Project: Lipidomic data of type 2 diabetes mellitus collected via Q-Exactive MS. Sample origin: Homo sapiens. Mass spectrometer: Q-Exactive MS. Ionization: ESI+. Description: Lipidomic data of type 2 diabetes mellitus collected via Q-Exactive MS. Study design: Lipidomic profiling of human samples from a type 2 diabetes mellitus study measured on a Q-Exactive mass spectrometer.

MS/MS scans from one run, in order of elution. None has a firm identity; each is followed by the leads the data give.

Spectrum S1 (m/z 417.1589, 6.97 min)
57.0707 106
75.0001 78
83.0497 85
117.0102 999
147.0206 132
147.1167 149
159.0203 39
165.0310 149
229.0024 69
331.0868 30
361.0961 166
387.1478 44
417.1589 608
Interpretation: [M+H]+ of C19H30O6P2; a weak lead is CC(C)(C)c1ccc(OP2OCC3(COP(O)OC3)CO2)c(C(C)(C)C)c1 or something close to it. Estimated probability 0.51.
Peaks: 57.0707 = C4H9+; 83.0497 = C5H7O+; 147.0206 = C5H8O3P+; 147.1167 = C11H15+; 229.0024 = C5H11O6P2+; 417.1589 = precursor
Candidates for C19H30O6P2 [M+H]+, with the chance of each: CC(C)(C)c1ccc(OP2OCC3(COP(O)OC3)CO2)c(C(C)(C)C)c1 (42%); CCCCOP1OCC2(CO1)COP(Oc1ccc(C(C)(C)C)cc1)OC2 (in silico) (3%); other (55%)

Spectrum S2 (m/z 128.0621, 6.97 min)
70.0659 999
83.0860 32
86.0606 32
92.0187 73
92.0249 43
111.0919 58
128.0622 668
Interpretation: Not annotated.

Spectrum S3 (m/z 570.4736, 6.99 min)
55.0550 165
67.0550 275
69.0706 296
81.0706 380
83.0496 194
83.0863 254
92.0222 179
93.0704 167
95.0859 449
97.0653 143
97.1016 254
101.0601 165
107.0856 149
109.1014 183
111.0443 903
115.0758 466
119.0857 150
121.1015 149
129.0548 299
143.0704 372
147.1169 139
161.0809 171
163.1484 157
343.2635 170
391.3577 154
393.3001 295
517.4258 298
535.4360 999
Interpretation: Candidate ion formulas, none certain: C33H64NO6+, score 0.67. Top candidate: [M+NH4]+ of C33H60O6. Assuming C33H64NO6+: peaks explained: 535.4360 C33H59O5+, 517.4258 C33H57O4+, 391.3577 C26H47O2+, 163.1484 C12H19+, 161.0809 C7H13O4+, 147.1169 C11H15+, 143.0704 C7H11O3+, 129.0548 C6H9O3+, 121.1015 C9H13+, 119.0857 C9H11+, 115.0758 C6H11O2+, 111.0443 C6H7O2+, 109.1014 C8H13+, 107.0856 C8H11+, 101.0601 C5H9O2+, 97.1016 C7H13+, 97.0653 C6H9O+, 95.0859 C7H11+, 93.0704 C7H9+, 83.0863 C6H11+, 83.0496 C5H7O+, 81.0706 C6H9+, 69.0706 C5H9+, 67.0550 C5H7+, 55.0550 C4H7+.

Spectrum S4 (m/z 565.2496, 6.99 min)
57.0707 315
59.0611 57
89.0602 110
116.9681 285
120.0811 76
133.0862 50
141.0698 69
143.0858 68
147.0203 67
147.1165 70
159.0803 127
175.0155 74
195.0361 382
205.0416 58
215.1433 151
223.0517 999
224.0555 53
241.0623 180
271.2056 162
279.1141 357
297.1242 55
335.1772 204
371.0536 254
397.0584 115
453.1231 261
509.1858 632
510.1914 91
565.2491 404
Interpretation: Fragments with one fitting formula: 143.0858 C11H11+, 141.0698 C11H9+, 133.0862 C6H13O3+, 120.0811 C8H10N+, 89.0602 C4H9O2+.

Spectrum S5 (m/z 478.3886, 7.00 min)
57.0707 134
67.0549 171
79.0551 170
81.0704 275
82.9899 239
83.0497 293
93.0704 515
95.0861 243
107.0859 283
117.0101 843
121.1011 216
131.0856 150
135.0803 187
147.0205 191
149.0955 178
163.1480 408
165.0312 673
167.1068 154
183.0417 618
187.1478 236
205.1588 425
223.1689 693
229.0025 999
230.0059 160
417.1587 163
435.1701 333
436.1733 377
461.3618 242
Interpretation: Tentative composition C29H52NO4+.

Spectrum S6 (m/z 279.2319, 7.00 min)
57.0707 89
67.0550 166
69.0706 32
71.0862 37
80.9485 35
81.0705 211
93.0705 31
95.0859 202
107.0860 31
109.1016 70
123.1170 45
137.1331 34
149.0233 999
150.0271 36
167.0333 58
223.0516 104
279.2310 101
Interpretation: The ion is C18H31O2+.

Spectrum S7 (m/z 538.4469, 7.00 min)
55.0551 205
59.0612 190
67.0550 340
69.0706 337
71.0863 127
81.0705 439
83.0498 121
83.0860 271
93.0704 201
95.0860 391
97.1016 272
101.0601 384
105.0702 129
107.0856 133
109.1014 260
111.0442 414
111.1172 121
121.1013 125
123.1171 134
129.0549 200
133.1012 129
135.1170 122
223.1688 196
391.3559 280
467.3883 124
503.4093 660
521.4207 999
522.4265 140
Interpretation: Tentative composition C32H60NO5+. This scan alone may not settle the call. Estimated probability 0.71.
Peaks: 55.0551 = C4H7+; 67.0550 = C5H7+; 69.0706 = C5H9+; 71.0863 = C5H11+; 81.0705 = C6H9+; 83.0498 = C5H7O+; 83.0860 = C6H11+; 93.0704 = C7H9+; 95.0860 = C7H11+; 97.1016 = C7H13+; 101.0601 = C5H9O2+; 105.0702 = C8H9+; 107.0856 = C8H11+; 109.1014 = C8H13+; 111.0442 = C6H7O2+; 111.1172 = C8H15+; 121.1013 = C9H13+; 123.1171 = C9H15+; 129.0549 = C6H9O3+; 133.1012 = C10H13+; 135.1170 = C10H15+; 467.3883 = C32H51O2+; 521.4207 = C32H57O5+

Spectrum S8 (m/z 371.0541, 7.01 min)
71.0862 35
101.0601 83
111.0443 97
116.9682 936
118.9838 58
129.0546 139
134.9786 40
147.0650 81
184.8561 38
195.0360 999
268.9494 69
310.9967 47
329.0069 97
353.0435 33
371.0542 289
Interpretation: Reads as metal adduct ion. Estimated probability 0.78.

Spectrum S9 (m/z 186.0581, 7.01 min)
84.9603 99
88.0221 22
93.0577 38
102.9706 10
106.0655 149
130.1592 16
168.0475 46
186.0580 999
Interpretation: Tentative composition C8H12NO2S+. Estimated probability 0.62.
Peaks: 88.0221 = C3H6NS+; 93.0577 = C6H7N+•; 106.0655 = C7H8N+; 168.0475 = C8H10NOS+; 186.0580 = precursor

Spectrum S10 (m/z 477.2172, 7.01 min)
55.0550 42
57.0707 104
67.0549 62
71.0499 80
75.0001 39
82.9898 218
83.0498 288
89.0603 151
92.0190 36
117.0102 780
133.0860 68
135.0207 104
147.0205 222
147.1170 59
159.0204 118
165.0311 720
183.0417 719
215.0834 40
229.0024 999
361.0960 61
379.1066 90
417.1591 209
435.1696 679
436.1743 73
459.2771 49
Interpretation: Fragments with one fitting formula: 147.1170 C11H15+, 133.0860 C6H13O3+, 89.0603 C4H9O2+, 83.0498 C5H7O+, 71.0499 C4H7O+, 67.0549 C5H7+. Commonly read as 89.0603 (polyethylene glycol unit), though other structures fit.

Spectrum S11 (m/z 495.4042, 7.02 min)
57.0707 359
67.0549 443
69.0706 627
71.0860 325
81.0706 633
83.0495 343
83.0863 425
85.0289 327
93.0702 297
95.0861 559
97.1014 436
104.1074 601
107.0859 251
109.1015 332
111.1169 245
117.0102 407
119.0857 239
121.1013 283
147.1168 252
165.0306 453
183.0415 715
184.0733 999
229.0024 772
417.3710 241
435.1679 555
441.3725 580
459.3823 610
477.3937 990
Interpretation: Fragments with one fitting formula: 147.1168 C11H15+, 121.1013 C9H13+, 119.0857 C9H11+, 111.1169 C8H15+, 109.1015 C8H13+, 107.0859 C8H11+, 104.1074 C5H14NO+, 97.1014 C7H13+, 95.0861 C7H11+, 93.0702 C7H9+, 85.0289 C4H5O2+, 83.0863 C6H11+, 83.0495 C5H7O+, 81.0706 C6H9+, 71.0860 C5H11+, 69.0706 C5H9+, 67.0549 C5H7+. Commonly read as 104.1074 (choline), though other structures fit.

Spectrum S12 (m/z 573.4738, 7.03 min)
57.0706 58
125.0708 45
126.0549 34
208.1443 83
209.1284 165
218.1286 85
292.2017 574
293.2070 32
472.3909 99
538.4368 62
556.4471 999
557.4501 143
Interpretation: C34H61N4O3+; most likely C34H57N3O3 as [M+NH4]+. No structure assigned. Estimated probability 0.82.
Peaks: 57.0706 = C4H9+; 125.0708 = C6H9N2O+; 208.1443 = C11H18N3O+; 209.1284 = C11H17N2O2+; 218.1286 = C12H16N3O+; 472.3909 = C29H50N3O2+; 538.4368 = C34H56N3O2+; 556.4471 = C34H58N3O3+
Candidates for C34H57N3O3 [M+NH4]+, with the chance of each: CCCCCCCCC=CCCCCCCCC(=O)Nc1cc(NC(=O)C(C)(C)C)cc(NC(=O)C(C)(C)C)c1 (in silico) (17%); other (83%)

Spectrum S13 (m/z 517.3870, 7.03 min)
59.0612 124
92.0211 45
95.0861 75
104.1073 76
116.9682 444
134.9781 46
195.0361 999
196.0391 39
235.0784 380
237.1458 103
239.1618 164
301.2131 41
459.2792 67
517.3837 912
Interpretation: Fragments with one fitting formula: 104.1073 C5H14NO+, 95.0861 C7H11+.

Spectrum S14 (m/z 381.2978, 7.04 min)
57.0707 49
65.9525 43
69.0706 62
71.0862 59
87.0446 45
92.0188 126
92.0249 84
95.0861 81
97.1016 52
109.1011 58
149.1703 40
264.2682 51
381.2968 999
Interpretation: Tentative composition C21H42NaO4+. This spectrum alone may not be enough to confirm it. Estimated probability 0.67.
Peaks: 57.0707 = C4H9+; 69.0706 = C5H9+; 71.0862 = C5H11+; 87.0446 = C4H7O2+; 95.0861 = C7H11+; 97.1016 = C7H13+; 109.1011 = C8H13+; 381.2968 = precursor

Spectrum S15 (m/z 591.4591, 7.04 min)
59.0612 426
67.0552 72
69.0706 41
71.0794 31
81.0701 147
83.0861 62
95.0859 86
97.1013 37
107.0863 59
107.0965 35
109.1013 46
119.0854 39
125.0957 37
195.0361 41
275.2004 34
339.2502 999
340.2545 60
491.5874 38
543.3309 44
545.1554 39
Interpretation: Fragments with one fitting formula: 107.0863 C8H11+, 95.0859 C7H11+, 83.0861 C6H11+, 81.0701 C6H9+.

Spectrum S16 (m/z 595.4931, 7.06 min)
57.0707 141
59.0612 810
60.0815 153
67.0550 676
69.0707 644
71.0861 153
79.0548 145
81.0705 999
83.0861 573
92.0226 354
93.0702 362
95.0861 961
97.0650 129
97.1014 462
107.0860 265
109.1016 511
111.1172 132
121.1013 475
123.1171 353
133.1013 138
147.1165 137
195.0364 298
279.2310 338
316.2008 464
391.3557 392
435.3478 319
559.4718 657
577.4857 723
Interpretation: Tentative composition C36H67O6+.
Peaks: 57.0707 = C4H9+; 67.0550 = C5H7+; 69.0707 = C5H9+; 71.0861 = C5H11+; 79.0548 = C6H7+; 81.0705 = C6H9+; 83.0861 = C6H11+; 93.0702 = C7H9+; 95.0861 = C7H11+; 97.0650 = C6H9O+; 97.1014 = C7H13+; 107.0860 = C8H11+; 109.1016 = C8H13+; 111.1172 = C8H15+; 121.1013 = C9H13+; 123.1171 = C9H15+; 133.1013 = C10H13+; 147.1165 = C11H15+; 435.3478 = C27H47O4+; 577.4857 = C36H65O5+

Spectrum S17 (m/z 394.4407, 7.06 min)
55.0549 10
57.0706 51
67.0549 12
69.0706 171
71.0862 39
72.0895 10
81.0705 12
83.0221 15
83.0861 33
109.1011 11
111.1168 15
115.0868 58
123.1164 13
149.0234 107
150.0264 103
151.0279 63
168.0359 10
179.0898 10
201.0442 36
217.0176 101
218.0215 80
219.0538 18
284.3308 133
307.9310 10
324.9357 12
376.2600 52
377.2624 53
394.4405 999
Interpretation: Fragments with one fitting formula: 149.0234 C8H5O3+, 115.0868 C5H11N2O+, 111.1168 C8H15+, 109.1011 C8H13+, 83.0861 C6H11+, 81.0705 C6H9+, 71.0862 C5H11+, 69.0706 C5H9+, 67.0549 C5H7+, 57.0706 C4H9+, 55.0549 C4H7+. Commonly read as 149.0234 (phthalate), though other structures fit.

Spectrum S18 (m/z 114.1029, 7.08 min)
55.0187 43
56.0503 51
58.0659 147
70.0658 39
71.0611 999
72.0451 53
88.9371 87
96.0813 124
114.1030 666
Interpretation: C5H12N3+; most likely C5H11N3 as [M+H]+. No structure assigned. Estimated probability 0.73.
Peaks: 56.0503 = C3H6N+; 58.0659 = C3H8N+; 71.0611 = C3H7N2+; 114.1030 = precursor

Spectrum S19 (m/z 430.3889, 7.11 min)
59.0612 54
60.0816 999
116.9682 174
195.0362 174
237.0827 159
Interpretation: Tentative composition C25H52NO4+. Estimated probability 0.51.
Peaks: 60.0816 = C3H10N+
